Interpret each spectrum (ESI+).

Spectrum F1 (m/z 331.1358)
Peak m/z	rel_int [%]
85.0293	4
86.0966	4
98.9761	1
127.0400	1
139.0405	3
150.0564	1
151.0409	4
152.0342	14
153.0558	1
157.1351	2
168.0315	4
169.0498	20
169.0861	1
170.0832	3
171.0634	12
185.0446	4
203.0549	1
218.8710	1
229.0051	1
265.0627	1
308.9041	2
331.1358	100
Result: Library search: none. Formula: undetermined. Fragments with one fitting formula: 153.0558 C8H9O3+, 127.0400 C6H7O3+, 86.0966 C5H12N+, 85.0293 C4H5O2+. Often a marker: 86.0966 (leucine or isoleucine immonium); isomers are possible. Elutes at 0.5 min.

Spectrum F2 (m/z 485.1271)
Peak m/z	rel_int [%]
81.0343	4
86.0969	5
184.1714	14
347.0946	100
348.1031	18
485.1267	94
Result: Likely formula C19H26O13 ([M+Na]+, ion C19H26NaO13+). Another ion of the same compound would help confirm this. Elutes at 0.6 min.
Annotated peaks: 347.0946 C12H20NaO10+; 485.1267 precursor

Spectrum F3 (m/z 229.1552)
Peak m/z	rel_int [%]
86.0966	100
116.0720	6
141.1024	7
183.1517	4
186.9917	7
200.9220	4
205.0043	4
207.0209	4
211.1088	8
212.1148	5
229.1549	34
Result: Likely formula C11H20N2O3 ([M+H]+, ion C11H21N2O3+). Likely class: Carboxylic acids and derivatives. A better scan would help confirm this. Elutes at 0.7 min.
Annotated peaks: 86.0966 C5H12N+; 141.1024 C7H13N2O+ (loss of C4H8O2); 229.1549 precursor
Possible structures for C11H20N2O3 [M+H]+ (probability): Leucylproline, CC(C)CC(N)C(=O)N1CCCC1C(=O)O (27%); H-Ile-Pro-OH, CCC(C)C(N)C(=O)N1CCCC1C(=O)O (14%); something else (59%)

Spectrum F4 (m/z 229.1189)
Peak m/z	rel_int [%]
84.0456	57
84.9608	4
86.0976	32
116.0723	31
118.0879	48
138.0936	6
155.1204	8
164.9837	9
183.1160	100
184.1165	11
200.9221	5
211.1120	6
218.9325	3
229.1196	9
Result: The ion is C10H17N2O4+. A better scan would help confirm this. Elutes at 0.9 min.

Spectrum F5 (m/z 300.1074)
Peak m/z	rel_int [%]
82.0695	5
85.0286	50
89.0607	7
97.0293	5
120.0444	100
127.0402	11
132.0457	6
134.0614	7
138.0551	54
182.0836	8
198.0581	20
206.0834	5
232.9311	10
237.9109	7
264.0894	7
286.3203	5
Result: Likely formula C13H17NO7 ([M+H]+, ion C13H18NO7+). A better scan would help confirm this. Elutes at 1.3 min.
Annotated peaks: 85.0286 C4H5O2+; 89.0607 C4H9O2+; 97.0293 C5H5O2+; 120.0444 C7H6NO+; 138.0551 C7H8NO2+
Possible structures for C13H17NO7 [M+H]+ (probability): O=C(O)c1ccccc1NC1OC(CO)C(O)C(O)C1O (29%); anthraniloyl-O-glucose, Nc1ccccc1C(=O)OC1OC(CO)C(O)C(O)C1O (4%); something else (67%)

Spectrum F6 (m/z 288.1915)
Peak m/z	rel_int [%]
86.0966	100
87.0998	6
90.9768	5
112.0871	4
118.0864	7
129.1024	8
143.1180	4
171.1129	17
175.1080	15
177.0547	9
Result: Tentatively Ile-Gly-Val, CCC(C)C(N)C(=O)NCC(=O)NC(C(=O)O)C(C)C or a related isomer (C13H25N3O4, [M+H]+). Elutes at 1.7 min.
Annotated peaks: 86.0966 C5H12N+; 112.0871 C5H10N3+; 118.0864 C5H12NO2+; 129.1024 C6H13N2O+; 171.1129 C8H15N2O2+; 175.1080 C7H15N2O3+
Possible structures for C13H25N3O4 [M+H]+ (probability): Ile-Gly-Val, CCC(C)C(N)C(=O)NCC(=O)NC(C(=O)O)C(C)C (55%); Leu-Gly-Val, CC(C)CC(N)C(=O)NCC(=O)NC(C(=O)O)C(C)C (6%); something else (39%)

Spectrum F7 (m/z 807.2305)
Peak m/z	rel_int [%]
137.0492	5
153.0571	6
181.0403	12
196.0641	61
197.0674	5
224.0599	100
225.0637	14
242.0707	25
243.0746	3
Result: The ion is C32H43N2O22+. Elutes at 2.0 min.

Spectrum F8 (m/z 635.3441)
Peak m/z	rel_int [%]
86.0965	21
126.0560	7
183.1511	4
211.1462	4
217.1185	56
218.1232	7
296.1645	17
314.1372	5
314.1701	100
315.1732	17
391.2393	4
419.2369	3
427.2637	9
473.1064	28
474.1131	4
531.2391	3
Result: Likely formula C30H46N6O9 ([M+H]+, ion C30H47N6O9+). Elutes at 2.2 min.
Annotated peaks: 86.0965 C5H12N+; 126.0560 C6H8NO2+; 296.1645 C19H22NO2+; 314.1701 C14H24N3O5+; 391.2393 C25H31N2O2+; 427.2637 C18H39N2O9+
Possible structures for C30H46N6O9 [M+H]+ (probability): CC(C)CC(NC(=O)C1CCCN1C(=O)C1CCC(=O)N1)C(=O)N1CCCC1C(=O)N1CCCC1C(=O)NC(C(=O)O)C(C)O (in silico) (13%); CCC(C)C(NC(=O)C1CCCN1C(=O)C1CCC(=O)N1)C(=O)N1CCCC1C(=O)N1CCCC1C(=O)NC(C(=O)O)C(C)O (in silico) (3%); something else (84%)

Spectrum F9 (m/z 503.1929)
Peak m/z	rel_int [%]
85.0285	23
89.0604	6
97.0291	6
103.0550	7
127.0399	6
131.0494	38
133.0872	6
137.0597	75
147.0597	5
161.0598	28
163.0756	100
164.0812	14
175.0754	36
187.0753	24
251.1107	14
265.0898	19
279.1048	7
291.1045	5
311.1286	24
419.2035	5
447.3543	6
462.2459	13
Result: The ion is C26H31O10+. A better scan would help confirm this. Elutes at 2.2 min.
Annotated peaks: 85.0285 C4H5O2+; 89.0604 C4H9O2+; 97.0291 C5H5O2+; 103.0550 C8H7+; 127.0399 C6H7O3+; 131.0494 C9H7O+; 137.0597 C8H9O2+; 161.0598 C10H9O2+; 163.0756 C10H11O2+; 175.0754 C11H11O2+; 187.0753 C12H11O2+; 311.1286 C19H19O4+

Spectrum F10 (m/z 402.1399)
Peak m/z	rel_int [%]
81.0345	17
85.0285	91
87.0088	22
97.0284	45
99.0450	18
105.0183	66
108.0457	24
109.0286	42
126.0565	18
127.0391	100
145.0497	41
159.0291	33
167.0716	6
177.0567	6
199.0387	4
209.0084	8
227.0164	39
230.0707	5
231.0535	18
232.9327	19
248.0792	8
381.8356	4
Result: Likely formula C17H20O10 ([M+NH4]+, ion C17H24NO10+). Elutes at 2.6 min.
Annotated peaks: 81.0345 C5H5O+; 85.0285 C4H5O2+; 87.0088 C3H3O3+; 97.0284 C5H5O2+; 99.0450 C5H7O2+; 105.0183 C3H5O4+; 109.0286 C6H5O2+; 127.0391 C6H7O3+; 145.0497 C6H9O4+; 159.0291 C6H7O5+; 199.0387 C12H7O3+; 209.0084 C9H5O6+

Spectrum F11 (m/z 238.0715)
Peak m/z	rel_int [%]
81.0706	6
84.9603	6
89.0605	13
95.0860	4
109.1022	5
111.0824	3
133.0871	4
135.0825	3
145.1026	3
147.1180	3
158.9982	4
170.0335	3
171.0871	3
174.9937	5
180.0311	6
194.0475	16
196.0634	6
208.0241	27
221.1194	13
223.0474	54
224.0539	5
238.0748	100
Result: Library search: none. Tentative formulas, best first: C11H12NO5+ (37% of fragment height). Top candidate: [M+H]+ of C11H11NO5. Assuming C11H12NO5+: assigned ions: 208.0241 C9H6NO5+, 81.0706 C6H9+. Elutes at 2.7 min.

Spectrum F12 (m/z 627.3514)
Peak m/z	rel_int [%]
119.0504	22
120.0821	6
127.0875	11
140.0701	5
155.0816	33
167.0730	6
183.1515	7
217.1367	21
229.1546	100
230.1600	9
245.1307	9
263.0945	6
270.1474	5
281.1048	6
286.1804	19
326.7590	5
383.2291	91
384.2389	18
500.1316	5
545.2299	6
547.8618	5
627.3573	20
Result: Tentatively Isoleucine, L-prolyl-phenylalanyl-prolylglycyl-prolyl-, CCC(C)C(NC(=O)C1CCCN1C(=O)CNC(=O)C1CCCN1C(=O)C(Cc1ccccc1)NC(=O)C1CCCN1)C(=O)O or a related isomer (C32H46N6O7, [M+H]+). Elutes at 2.7 min.
Annotated peaks: 127.0875 C6H11N2O+; 140.0701 C7H10NO2+; 155.0816 C7H11N2O2+; 229.1546 C11H21N2O3+; 286.1804 C18H24NO2+; 383.2291 C18H31N4O5+; 627.3573 precursor
Possible structures for C32H46N6O7 [M+H]+ (probability): Isoleucine, L-prolyl-phenylalanyl-prolylglycyl-prolyl-, CCC(C)C(NC(=O)C1CCCN1C(=O)CNC(=O)C1CCCN1C(=O)C(Cc1ccccc1)NC(=O)C1CCCN1)C(=O)O (70%); CC(C)CC(NC(=O)C1CCCN1C(=O)CNC(=O)C1CCCN1C(=O)C(Cc1ccccc1)NC(=O)C1CCCN1)C(=O)O (in silico) (3%); something else (27%)

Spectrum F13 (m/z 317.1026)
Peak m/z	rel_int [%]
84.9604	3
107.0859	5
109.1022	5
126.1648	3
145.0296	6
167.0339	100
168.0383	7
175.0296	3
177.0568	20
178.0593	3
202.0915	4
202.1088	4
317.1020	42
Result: Likely formula C17H16O6 ([M+H]+, ion C17H17O6+). A better scan would help confirm this. Elutes at 3.0 min.
Annotated peaks: 107.0859 C8H11+; 167.0339 C8H7O4+; 317.1020 precursor

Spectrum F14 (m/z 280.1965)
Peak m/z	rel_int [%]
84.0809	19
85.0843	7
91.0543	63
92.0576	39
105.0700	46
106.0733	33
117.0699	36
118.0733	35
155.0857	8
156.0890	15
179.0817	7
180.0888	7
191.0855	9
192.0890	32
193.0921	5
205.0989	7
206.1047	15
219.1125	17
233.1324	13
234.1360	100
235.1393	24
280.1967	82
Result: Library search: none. Formula: undetermined. Elutes at 3.8 min.

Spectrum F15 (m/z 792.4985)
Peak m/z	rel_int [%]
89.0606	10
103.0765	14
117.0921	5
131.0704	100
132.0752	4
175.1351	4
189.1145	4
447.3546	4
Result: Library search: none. Formula: undetermined. Fragments with one fitting formula: 103.0765 C5H11O2+, 89.0606 C4H9O2+. Elutes at 3.8 min.

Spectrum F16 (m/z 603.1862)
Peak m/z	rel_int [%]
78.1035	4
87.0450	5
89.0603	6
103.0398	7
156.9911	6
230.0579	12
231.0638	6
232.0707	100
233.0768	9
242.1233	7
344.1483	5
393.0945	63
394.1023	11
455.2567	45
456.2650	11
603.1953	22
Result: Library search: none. Formula: undetermined. Fragments with one fitting formula: 103.0398 C4H7O3+, 89.0603 C4H9O2+, 87.0450 C4H7O2+. Elutes at 4.1 min.

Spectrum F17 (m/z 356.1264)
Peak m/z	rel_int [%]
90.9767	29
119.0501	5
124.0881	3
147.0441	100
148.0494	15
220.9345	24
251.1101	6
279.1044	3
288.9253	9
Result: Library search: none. Tentative formulas, best first: C16H20F2N3O2S+ (68% of fragment height). Elutes at 4.3 min.

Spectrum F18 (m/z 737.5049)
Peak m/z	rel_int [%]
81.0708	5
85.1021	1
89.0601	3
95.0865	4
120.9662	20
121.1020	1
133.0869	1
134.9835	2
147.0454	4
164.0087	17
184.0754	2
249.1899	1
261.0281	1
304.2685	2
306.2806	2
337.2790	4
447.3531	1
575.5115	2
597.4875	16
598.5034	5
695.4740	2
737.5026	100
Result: The ion is C36H74NaO13+. Another ion of the same compound would help confirm this. Elutes at 5.0 min.

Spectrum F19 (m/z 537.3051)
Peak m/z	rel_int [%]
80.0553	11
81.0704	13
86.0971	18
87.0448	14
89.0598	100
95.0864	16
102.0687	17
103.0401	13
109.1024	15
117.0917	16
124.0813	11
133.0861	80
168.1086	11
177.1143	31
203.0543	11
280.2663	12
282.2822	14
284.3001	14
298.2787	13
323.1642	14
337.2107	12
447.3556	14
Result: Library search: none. Formula: undetermined. Fragments with one fitting formula: 117.0917 C6H13O2+, 103.0401 C4H7O3+, 95.0864 C7H11+, 89.0598 C4H9O2+, 87.0448 C4H7O2+, 86.0971 C5H12N+, 81.0704 C6H9+. Often a marker: 89.0598 (polyethylene glycol unit), 86.0971 (leucine or isoleucine immonium); isomers are possible. Elutes at 5.1 min.

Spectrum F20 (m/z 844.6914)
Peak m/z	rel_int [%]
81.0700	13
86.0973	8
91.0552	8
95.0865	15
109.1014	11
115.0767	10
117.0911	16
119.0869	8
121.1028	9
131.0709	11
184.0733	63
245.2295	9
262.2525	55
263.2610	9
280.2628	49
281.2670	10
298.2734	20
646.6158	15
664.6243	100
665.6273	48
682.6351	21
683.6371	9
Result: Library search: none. Formula: undetermined. Mass differences fit C6H10O5 to 682.6351, C6H12O6 to 664.6243. Fragments with one fitting formula: 131.0709 C6H11O3+, 109.1014 C8H13+, 95.0865 C7H11+, 91.0552 C7H7+, 86.0973 C5H12N+, 81.0700 C6H9+. Elutes at 5.2 min.

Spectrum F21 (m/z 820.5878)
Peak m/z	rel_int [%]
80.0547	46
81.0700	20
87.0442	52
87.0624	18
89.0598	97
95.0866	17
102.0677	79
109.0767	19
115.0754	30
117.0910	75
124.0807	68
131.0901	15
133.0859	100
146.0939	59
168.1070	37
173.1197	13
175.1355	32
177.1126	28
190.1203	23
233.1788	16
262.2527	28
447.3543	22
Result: Ion formula probably C47H83NO8P+. The call may need more than this one scan. Elutes at 6.2 min.
Annotated peaks: 81.0700 C6H9+; 87.0442 C4H7O2+; 95.0866 C7H11+; 115.0754 C6H11O2+; 117.0910 C6H13O2+; 173.1197 C12H15N+•; 175.1355 C12H17N+•; 233.1788 C15H23NO+•; 262.2527 C18H32N+

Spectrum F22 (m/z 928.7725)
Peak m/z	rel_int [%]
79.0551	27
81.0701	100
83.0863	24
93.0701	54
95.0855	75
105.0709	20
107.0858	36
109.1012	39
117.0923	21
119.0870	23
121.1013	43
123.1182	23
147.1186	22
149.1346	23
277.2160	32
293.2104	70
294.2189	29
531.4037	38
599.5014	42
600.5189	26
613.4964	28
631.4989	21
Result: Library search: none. Formula: undetermined. Fragments with one fitting formula: 121.1013 C9H13+, 109.1012 C8H13+, 107.0858 C8H11+, 105.0709 C8H9+, 95.0855 C7H11+, 93.0701 C7H9+, 83.0863 C6H11+, 81.0701 C6H9+, 79.0551 C6H7+. Elutes at 6.4 min.

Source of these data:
Organism or sample type: Zea mays
Acquired on: Q-Exactive
Preparation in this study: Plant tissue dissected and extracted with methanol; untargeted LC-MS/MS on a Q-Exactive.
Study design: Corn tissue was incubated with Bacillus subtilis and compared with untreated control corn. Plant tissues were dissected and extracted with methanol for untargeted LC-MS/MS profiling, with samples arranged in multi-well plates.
Material: corn plant tissue
Treatment: untreated control
Extract: methanol
Dataset: Corn-Bacillus Interaction V
Tags: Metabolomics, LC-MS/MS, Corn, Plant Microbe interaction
